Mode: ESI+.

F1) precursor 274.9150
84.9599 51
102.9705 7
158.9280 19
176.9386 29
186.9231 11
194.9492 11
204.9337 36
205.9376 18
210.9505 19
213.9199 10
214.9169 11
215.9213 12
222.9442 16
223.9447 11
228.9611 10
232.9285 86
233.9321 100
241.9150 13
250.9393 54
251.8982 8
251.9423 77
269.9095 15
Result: Reads as inorganic or metal-containing ion. (p = 0.80). Eluted at 35 s.

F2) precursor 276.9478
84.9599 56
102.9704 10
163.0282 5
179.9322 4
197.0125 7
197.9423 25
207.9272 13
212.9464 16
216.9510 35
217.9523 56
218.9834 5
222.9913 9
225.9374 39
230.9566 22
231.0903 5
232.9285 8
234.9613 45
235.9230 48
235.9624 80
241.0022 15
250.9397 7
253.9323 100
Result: Reads as inorganic or metal-containing ion. (p = 0.65). Eluted at 36 s.

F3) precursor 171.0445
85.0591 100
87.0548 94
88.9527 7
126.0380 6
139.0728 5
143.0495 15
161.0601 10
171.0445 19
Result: Ion formula probably C11H7O2+. May be an in-source fragment. Some main peaks are unassigned, so the spectrum may be mixed. Eluted at 41 s.

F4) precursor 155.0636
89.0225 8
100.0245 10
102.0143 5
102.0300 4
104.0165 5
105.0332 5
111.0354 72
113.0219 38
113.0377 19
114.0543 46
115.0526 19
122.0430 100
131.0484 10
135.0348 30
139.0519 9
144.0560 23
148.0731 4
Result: No confident formula. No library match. Eluted at 44 s.

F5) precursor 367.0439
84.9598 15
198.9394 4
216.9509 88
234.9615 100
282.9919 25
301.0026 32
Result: Reads as inorganic or metal-containing ion. (p = 0.80). Eluted at 45 s.

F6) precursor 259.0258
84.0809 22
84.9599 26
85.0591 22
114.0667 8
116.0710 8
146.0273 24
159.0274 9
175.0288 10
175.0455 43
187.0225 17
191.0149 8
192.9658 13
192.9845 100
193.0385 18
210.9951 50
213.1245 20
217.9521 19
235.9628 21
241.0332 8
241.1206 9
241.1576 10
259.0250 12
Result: No confident formula. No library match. Eluted at 54 s.

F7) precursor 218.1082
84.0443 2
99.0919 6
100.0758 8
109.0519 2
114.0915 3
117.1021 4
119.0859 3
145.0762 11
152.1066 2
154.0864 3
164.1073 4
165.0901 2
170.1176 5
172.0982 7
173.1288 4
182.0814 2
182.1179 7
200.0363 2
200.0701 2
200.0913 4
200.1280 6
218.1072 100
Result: Small ions: 173.1288 C8H17N2O2+, 170.1176 C9H16NO2+, 117.1021 C5H13N2O+, 99.0919 C5H11N2+. No confident formula. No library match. Eluted at 98 s.

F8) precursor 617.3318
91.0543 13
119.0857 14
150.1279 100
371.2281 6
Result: Small ions: 150.1279 C10H16N+, 119.0857 C9H11+, 91.0543 C7H7+. No confident formula. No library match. Eluted at 193 s.

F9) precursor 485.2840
91.0544 20 C7H7+
119.0857 21 C9H11+
150.1280 100 C10H16N+
Result: Ion formula probably C22H42N2NaO8+. Another ion of the same compound would help confirm this. (p = 0.73). Eluted at 204 s.

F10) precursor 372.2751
87.0442 11 C4H7O2+
89.0598 6
91.0543 18 C7H7+
103.0391 100 C4H7O3+
103.0754 10 C5H11O2+
119.0856 20 C9H11+
131.0704 4 C6H11O3+
133.0860 6
147.0653 15 C6H11O4+
150.1279 72 C10H16N+
191.0915 7 C8H15O5+ (C12H23N lost)
235.1179 7
279.1442 14
309.1547 7
Result: Ion formula probably C20H38NO5+. (p = 0.65). Eluted at 205 s.

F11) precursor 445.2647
81.0702 4 C6H9+
83.0494 81 C5H7O+
87.0443 31 C4H7O2+
89.0599 100 C4H9O2+
101.0599 15 C5H9O2+
103.0392 11 C4H7O3+
109.0651 7 C7H9O+
115.0755 4 C6H11O2+
127.0756 61 C7H11O2+
131.0707 4 C6H11O3+
133.0862 67
145.0862 11 C7H13O3+
171.1020 11 C9H15O3+
177.1125 14 C8H17O4+
195.1235 5 C8H19O5+
445.2703 5
Result: Likely formula C19H40O11 ([M+H]+, ion C19H41O11+). (p = 0.79). Eluted at 221 s.

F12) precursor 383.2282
81.0702 23 C6H9+
83.0493 5 C5H7O+
83.0858 5 C6H11+
87.0443 37 C4H7O2+
89.0598 65 C4H9O2+
99.0442 33 C5H7O2+
99.0806 36 C6H11O+
101.0599 6 C5H9O2+
103.0391 100 C4H7O3+
103.0754 6 C5H11O2+
107.0702 5 C4H11O3+
113.0598 5 C6H9O2+
117.0548 43 C5H9O3+
126.0914 5
131.0703 5 C6H11O3+
133.0861 44
143.1069 33 C8H15O2+
161.0811 5 C7H13O4+
163.0971 5 C7H15O4+
187.1328 6 C10H19O3+ (C7H16O6 lost)
215.1274 9
365.1654 5
Result: Likely formula C17H34O9 ([M+H]+, ion C17H35O9+). (p = 0.88). Eluted at 295 s.

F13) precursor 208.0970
84.9599 3
89.0598 2
101.0598 1 C5H9O2+ (C6H5NO lost)
118.0652 4 C8H8N+ (C3H6O3 lost)
119.0731 2 C8H9N+•
120.0809 10 C8H10N+ (C3H4O3 lost)
121.1011 1 C9H13+ (C2HNO3 lost)
132.0808 1 C9H10N+ (C2H4O3 lost)
143.9970 1
146.0600 2 C9H8NO+ (C2H6O2 lost)
146.0964 3 C10H12N+ (CH2O3 lost)
148.0753 2 C9H10NO+ (C2H4O2 lost)
162.0548 2 C9H8NO2+ (C2H6O lost)
162.0901 1
163.0631 1
163.0991 1
164.0707 16 C9H10NO2+ (C2H4O lost)
164.1071 8 C10H14NO+ (CO2 lost)
167.1067 1
190.0859 5 C11H12NO2+ (H2O lost)
193.0194 8
208.0970 100 C11H14NO3+ (precursor)
Result: Tentatively 4-morpholinobenzoic acid, O=C(O)c1ccc(N2CCOCC2)cc1 or a related isomer (C11H13NO3, [M+H]+). (p = 0.52). Eluted at 322 s.
Chance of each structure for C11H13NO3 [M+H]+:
  4-morpholinobenzoic acid, O=C(O)c1ccc(N2CCOCC2)cc1 0.42
  not listed 0.58

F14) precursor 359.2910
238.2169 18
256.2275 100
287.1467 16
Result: Tentative formulas, best first: C19H39N2O4+, score 0.75. Top candidate: [M+H]+ of C19H38N2O4. Assuming C19H39N2O4+: fragment formulas: 256.2275 C15H30NO2+, 238.2169 C15H28NO+. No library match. Eluted at 338 s.

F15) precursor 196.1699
81.0701 4 C6H9+ (C6H13NO lost)
86.0602 5 C4H8NO+ (C8H14 lost)
98.0602 100 C5H8NO+ (C7H14 lost)
124.0759 7 C7H10NO+ (C5H12 lost)
150.0911 9
178.0858 7
196.1692 20 C12H22NO+ (precursor)
Result: Likely formula C12H21NO ([M+H]+, ion C12H22NO+). (p = 0.81). Eluted at 342 s.

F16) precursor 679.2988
89.0600 14
138.0914 21 C8H12NO+
148.0759 21 C9H10NO+
166.0865 78 C9H12NO2+
190.0491 11 C8H6N4O2+•
204.0660 30 C11H10NO3+
285.1236 9 C16H17N2O3+
293.1279 17 C18H17N2O2+
297.1236 28 C17H17N2O3+
299.1389 26 C17H19N2O3+
301.1555 11 C17H21N2O3+
309.1246 13 C18H17N2O3+
315.1342 36 C17H19N2O4+
319.1081 9 C19H15N2O3+
319.1656 11 C17H23N2O4+
325.1184 39 C18H17N2O4+
337.1189 100 C19H17N2O4+
357.1433 9
464.2220 39 C31H30NO3+
490.1979 66 C27H28N3O6+ (C8H15NO4 lost)
522.2240 34 C28H32N3O7+ (C7H11NO3 lost)
647.2720 21 C34H39N4O9+ (CH4O lost)
Result: Tentatively Hv-NCC-1, COC(=O)C1C(=O)c2c([nH]c(Cc3[nH]c(C=O)c(C)c3CCO)c2C)C1c1[nH]c(CC2NC(=O)C(C(O)CO)=C2C)c(C)c1CCC(=O)O (C35H42N4O10, [M+H]+). (p = 0.57). Eluted at 343 s.
Chance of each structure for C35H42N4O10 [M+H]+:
  Hv-NCC-1, COC(=O)C1C(=O)c2c([nH]c(Cc3[nH]c(C=O)c(C)c3CCO)c2C)C1c1[nH]c(CC2NC(=O)C(C(O)CO)=C2C)c(C)c1CCC(=O)O 0.57
  not listed 0.43

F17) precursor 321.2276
81.0702 14 C6H9+
87.0442 100 C4H7O2+
93.0700 10 C7H9+
95.0857 14 C7H11+
105.0699 9 C8H9+
107.0856 13 C8H11+
109.1014 14 C8H13+
119.0858 10 C9H11+
133.1014 10
135.0807 10 C9H11O+ (C7H22O5 lost)
145.1015 10 C11H13+ (C5H20O6 lost)
150.0914 9
159.1171 10 C12H15+ (C4H18O6 lost)
168.1023 10
229.1592 9
243.1385 9
257.1542 21
275.1660 13
285.1498 14
285.1855 10
303.1621 23
303.1973 9
Result: Ion formula probably C16H33O6+. (p = 0.65). Eluted at 370 s.
Chance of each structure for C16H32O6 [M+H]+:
  2-[2-[2-(2-hexoxyethoxy)ethoxy]ethoxy]ethyl acetate, CCCCCCOCCOCCOCCOCCOC(C)=O 0.12
  not listed 0.88

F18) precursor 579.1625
89.0600 3
123.0807 2 C8H11O+
126.0914 2 C7H12NO+
131.0854 2 C10H11+
133.1011 2
136.0759 21 C8H10NO+
149.0599 3 C9H9O2+
153.0551 2 C8H9O3+
161.0961 2 C11H13O+
171.0113 13 C7H7O3S+
236.1069 2 C16H14NO+
272.0384 6 C14H10NO3S+
284.1437 3 C21H18N+
288.0692 14 C15H14NO3S+
306.0797 9 C15H16NO4S+
313.1689 3
327.1875 4
328.1946 4 C23H24N2+•
393.1272 8 C22H21N2O3S+ (C8H10O3S lost)
409.1586 4 C23H25N2O3S+ (C7H6O3S lost)
458.0722 7 C22H20NO6S2+ (C8H11N lost)
579.1627 100 C30H31N2O6S2+ (precursor)
Result: The ion is C30H31N2O6S2+. Class: Benzene and substituted derivatives. (p = 0.93). Eluted at 372 s.
Chance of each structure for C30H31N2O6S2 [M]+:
  CCNc1ccc(C(=C2C=CC(=[N+](CC)Cc3cccc(S(=O)(=O)O)c3)C=C2)c2ccccc2S(=O)(=O)O)cc1 0.30
  not listed 0.70

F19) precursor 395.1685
81.0701 4 C6H9+
87.0441 3 C4H7O2+
89.0599 3 C4H9O2+
93.0700 3 C7H9+
95.0857 5 C7H11+
103.0754 6 C5H11O2+
105.0702 2 C8H9+
107.0856 4 C8H11+
109.1013 4 C8H13+
117.0911 3 C6H13O2+
119.0857 3 C9H11+
121.1014 3 C9H13+
123.0806 3 C8H11O+
131.0705 42 C6H11O3+
133.1013 3
145.1014 3 C11H13+
149.0964 2 C10H13O+
337.1627 15 C16H26NaO6+ (C2H2O2 lost)
341.2112 3
359.1861 2
359.2253 3
395.1671 100 C18H28NaO8+ (precursor)
Result: Likely formula C18H28O8 ([M+Na]+, ion C18H28NaO8+). Another ion of the same compound would help confirm this. (p = 0.89). Eluted at 406 s.

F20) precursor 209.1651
81.0701 4 C6H9+ (C6H12N2O lost)
93.0700 5 C7H9+ (C5H12N2O lost)
95.0856 5 C7H11+ (C5H10N2O lost)
99.0441 5
107.0856 7 C8H11+ (C4H10N2O lost)
109.1013 3 C8H13+ (C4H8N2O lost)
121.1013 7 C9H13+ (C3H8N2O lost)
123.0553 3 C6H7N2O+ (C6H14 lost)
131.0856 3 C10H11+ (C2H10N2O lost)
133.1013 7
135.0805 6 C9H11O+ (C3H10N2 lost)
135.1168 6 C10H15+ (C2H6N2O lost)
149.0963 6 C10H13O+ (C2H8N2 lost)
149.1326 5 C11H17+ (CH4N2O lost)
151.1119 4 C10H15O+ (C2H6N2 lost)
153.0909 4
163.1483 7
166.1103 4 C9H14N2O+•
167.1181 28 C9H15N2O+ (C3H6 lost)
173.1327 8
191.1432 13
209.1655 100 C12H21N2O+ (precursor)
Result: Ion formula probably C12H21N2O+. The call may need more than this one scan. (p = 0.79). Eluted at 442 s.

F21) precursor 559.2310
89.0598 5 C4H9O2+
91.0544 6 C7H7+
93.0700 21 C7H9+
95.0493 6 C6H7O+
121.0650 100 C8H9O+
125.0000 5 C2H6O4P+
165.0913 36 C10H13O2+
209.1175 8 C12H17O3+
Result: Likely formula C26H39O11P ([M+H]+, ion C26H40O11P+). (p = 0.79). Eluted at 457 s.
Chance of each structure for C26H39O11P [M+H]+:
  O=P(O)(OCCOCCOCCOCCOc1ccccc1)OCCOCCOCCOc1ccccc1 (in silico) 0.16
  not listed 0.84

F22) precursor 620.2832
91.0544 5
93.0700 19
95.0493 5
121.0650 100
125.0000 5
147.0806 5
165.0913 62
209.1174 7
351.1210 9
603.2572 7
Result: Small ions: 165.0913 C10H13O2+, 121.0650 C8H9O+, 95.0493 C6H7O+, 93.0700 C7H9+, 91.0544 C7H7+. Tentative formulas, best first: C30H42N3O11+, score 0.29; C33H43NNaO9+, score 0.22. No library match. Eluted at 465 s.

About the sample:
Source given for the study: environmental samples
MS platform: Q Exactive
Preparation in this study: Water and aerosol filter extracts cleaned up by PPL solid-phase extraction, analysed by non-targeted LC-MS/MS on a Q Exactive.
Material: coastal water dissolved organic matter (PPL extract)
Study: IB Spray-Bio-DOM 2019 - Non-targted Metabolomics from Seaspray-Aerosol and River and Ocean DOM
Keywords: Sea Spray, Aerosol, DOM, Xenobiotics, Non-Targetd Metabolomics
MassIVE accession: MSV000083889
